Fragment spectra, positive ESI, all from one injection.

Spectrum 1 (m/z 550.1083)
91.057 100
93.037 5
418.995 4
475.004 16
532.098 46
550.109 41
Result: Neutral losses: H2O to 532.098. Tentative formulas, best first: C17H28NO17S+ 0.13. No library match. It comes off at 9.9 min.

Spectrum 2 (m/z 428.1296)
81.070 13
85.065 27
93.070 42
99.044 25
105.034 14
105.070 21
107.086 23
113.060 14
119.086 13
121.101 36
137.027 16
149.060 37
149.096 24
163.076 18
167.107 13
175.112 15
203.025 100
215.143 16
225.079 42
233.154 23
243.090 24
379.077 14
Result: By mass alone: 149.096 C10H13O+, 121.101 C9H13+, 119.086 C9H11+, 113.060 C6H9O2+, 107.086 C8H11+, 105.070 C8H9+, 99.044 C5H7O2+, 93.070 C7H9+, 85.065 C5H9O+, 81.070 C6H9+. No confident formula. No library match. It comes off at 10.0 min.

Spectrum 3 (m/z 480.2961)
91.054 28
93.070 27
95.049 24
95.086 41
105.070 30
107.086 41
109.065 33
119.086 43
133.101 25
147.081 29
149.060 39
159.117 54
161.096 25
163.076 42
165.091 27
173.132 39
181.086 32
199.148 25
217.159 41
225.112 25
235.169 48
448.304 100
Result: Ion formula C26H42NO7+; adduct and structure open. Estimated probability 0.97. It comes off at 10.0 min.
Peak assignments: m/z 91.054 C7H7+ | m/z 93.070 C7H9+ | m/z 95.049 C6H7O+ | m/z 95.086 C7H11+ | m/z 105.070 C8H9+ | m/z 107.086 C8H11+ | m/z 109.065 C7H9O+ | m/z 119.086 C9H11+ | m/z 133.101 C10H13+ | m/z 147.081 C10H11O+ | m/z 149.060 C9H9O2+ | m/z 159.117 C12H15+ | m/z 161.096 C11H13O+ | m/z 163.076 C10H11O2+ | m/z 165.091 C10H13O2+ | m/z 173.132 C13H17+ | m/z 181.086 C10H13O3+ | m/z 199.148 C15H19+ | m/z 217.159 C15H21O+ | m/z 225.112 C12H17O4+ | m/z 235.169 C15H23O2+

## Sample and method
Source given for the study: environmental samples
Acquired on: Q Exactive
Preparation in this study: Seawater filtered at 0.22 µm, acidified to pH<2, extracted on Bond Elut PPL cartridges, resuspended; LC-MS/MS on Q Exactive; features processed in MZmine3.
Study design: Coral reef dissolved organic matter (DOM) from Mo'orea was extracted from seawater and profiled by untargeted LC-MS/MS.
Setting: coral reef, Mo'orea
Material: seawater DOM (PPL extract)
Method: Q Exactive LC-MS/MS, PPL extract
Dataset: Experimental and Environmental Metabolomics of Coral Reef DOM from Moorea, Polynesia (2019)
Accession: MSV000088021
